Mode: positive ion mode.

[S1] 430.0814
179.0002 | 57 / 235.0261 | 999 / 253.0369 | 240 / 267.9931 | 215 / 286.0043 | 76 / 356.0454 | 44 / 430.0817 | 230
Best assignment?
Formula candidates: C16H21N3O7PS+ 0.28. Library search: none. Eluted at 107 s.

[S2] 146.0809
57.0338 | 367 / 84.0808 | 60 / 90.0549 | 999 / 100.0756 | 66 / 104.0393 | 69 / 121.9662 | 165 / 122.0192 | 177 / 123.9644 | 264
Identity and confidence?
Tentatively N-Propionylalanine, CCC(=O)NC(C)C(=O)O (C6H11NO3, [M+H]+). Eluted at 131 s.
Candidates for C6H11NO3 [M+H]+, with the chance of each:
- N-Propionylalanine, CCC(=O)NC(C)C(=O)O (0.66)
- other (0.34)

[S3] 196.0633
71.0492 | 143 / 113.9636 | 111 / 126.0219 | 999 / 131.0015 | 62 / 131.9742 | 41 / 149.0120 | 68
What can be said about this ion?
Tentative composition C6H14NO4S+. This spectrum alone may not be enough to confirm it. Eluted at 99 s.
Candidates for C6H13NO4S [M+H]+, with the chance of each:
- 2-(butanoylamino)ethanesulfonic acid, CCCC(=O)NCCS(=O)(=O)O (in silico) (0.10)
- other (0.90)

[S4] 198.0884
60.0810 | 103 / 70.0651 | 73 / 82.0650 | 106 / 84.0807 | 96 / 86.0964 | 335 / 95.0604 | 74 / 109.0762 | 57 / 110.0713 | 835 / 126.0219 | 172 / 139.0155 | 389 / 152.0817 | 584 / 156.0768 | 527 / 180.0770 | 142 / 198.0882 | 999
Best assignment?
Mass differences fit C3H9N to 139.0155. Tentative composition C8H17KNO2+. This ion alone may not settle the call. Eluted at 41 s.

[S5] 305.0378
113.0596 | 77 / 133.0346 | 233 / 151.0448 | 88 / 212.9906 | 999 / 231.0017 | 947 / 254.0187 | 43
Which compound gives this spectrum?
Formula candidates: C12H14N2NaO2S2+ 0.18. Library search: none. Eluted at 49 s.

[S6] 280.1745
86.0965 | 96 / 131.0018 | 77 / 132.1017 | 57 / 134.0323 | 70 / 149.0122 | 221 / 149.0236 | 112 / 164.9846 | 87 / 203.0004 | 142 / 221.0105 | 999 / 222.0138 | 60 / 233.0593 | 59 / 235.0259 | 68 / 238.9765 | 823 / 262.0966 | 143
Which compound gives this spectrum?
Low-mass fragments fit 132.1017 C6H14NO2+, 86.0965 C5H12N+. No confident formula. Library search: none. Eluted at 93 s.

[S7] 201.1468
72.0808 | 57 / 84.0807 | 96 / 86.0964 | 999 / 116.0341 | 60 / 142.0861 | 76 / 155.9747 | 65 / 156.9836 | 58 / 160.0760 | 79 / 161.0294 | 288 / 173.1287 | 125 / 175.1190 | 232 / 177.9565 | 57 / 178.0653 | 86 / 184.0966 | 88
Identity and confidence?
Low-mass fragments fit 173.1287 C8H17N2O2+, 142.0861 C7H12NO2+. No confident formula. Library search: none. Eluted at 143 s.

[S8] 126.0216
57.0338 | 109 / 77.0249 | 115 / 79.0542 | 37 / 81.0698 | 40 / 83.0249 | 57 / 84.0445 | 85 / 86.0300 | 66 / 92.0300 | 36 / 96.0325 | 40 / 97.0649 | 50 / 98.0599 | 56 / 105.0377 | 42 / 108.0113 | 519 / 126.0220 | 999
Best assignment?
Mass differences fit H2O to 108.0113. Tentatively Taurine, NCCS(=O)(=O)O (C2H7NO3S, [M+H]+). Eluted at 47 s.
Candidates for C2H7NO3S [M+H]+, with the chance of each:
- Taurine, NCCS(=O)(=O)O (0.67)
- other (0.33)

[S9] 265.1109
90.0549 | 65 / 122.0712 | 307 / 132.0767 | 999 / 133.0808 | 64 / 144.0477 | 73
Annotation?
The ion is C12H17N4OS+. This scan alone may not settle the call. Much of the strong signal is not assigned to this ion. Eluted at 40 s.

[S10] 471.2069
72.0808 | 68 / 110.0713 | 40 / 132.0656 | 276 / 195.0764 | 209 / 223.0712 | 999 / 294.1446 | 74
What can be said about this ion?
Tentative composition C20H31N4O9+. This ion alone may not settle the call. Eluted at 135 s.

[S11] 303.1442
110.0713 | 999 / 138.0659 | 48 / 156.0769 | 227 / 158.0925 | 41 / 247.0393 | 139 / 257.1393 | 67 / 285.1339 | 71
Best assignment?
Tentatively Histidinyl-Phenylalanine, NC(Cc1cnc[nH]1)C(=O)NC(Cc1ccccc1)C(=O)O or a related isomer (C15H18N4O3, [M+H]+). Class: Carboxylic acids and derivatives. Eluted at 118 s.
Candidates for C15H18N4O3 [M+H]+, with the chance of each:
- Histidinyl-Phenylalanine, NC(Cc1cnc[nH]1)C(=O)NC(Cc1ccccc1)C(=O)O (0.34)
- Phe-his, NC(Cc1ccccc1)C(=O)NC(Cc1cnc[nH]1)C(=O)O (0.05)
- other (0.61)

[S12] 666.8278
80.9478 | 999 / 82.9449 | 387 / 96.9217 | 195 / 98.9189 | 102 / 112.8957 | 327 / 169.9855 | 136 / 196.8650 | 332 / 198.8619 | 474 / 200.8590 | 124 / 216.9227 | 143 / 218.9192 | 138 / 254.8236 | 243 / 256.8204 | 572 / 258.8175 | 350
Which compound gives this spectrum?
Reads as inorganic or metal-containing ion. Eluted at 36 s.

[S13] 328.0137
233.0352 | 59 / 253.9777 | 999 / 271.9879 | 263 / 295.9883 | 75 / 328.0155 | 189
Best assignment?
Formula candidates: C12H11ClN3O4S+ 0.19. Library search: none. Eluted at 77 s.

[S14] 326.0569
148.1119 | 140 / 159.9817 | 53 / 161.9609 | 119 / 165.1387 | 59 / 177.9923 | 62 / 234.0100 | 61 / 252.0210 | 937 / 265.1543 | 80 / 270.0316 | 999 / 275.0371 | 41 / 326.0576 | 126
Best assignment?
No confident formula. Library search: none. Eluted at 113 s.

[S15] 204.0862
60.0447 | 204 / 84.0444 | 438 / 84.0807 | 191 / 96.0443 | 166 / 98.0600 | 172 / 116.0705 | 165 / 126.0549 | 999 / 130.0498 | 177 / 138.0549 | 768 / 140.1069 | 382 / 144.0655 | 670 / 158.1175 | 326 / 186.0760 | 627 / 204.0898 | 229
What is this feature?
Mass differences fit H2O to 186.0760, C2H4O2 to 144.0655. [M+H-H2O]+ of C8H15NO6; probably N-acetylglucosamine, CC(=O)NC1C(O)OC(CO)C(O)C1O or a near isomer. Eluted at 46 s.
Candidates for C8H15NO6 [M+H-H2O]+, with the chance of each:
- N-acetylglucosamine, CC(=O)NC1C(O)OC(CO)C(O)C1O (0.42)
- N-Acetyl-D-Mannosamine, CC(=O)NC(C=O)C(O)C(O)C(O)CO (0.05)
- CC(=O)NC1C(O)C(O)OC(CO)C1O (0.04)
- other (0.49)

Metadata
Organism: Canis lupus
Acquired on: Q Exactive
Extract: 50% methanol
Method: LC-MS/MS, Q Exactive, DDA
Material: feces
Project: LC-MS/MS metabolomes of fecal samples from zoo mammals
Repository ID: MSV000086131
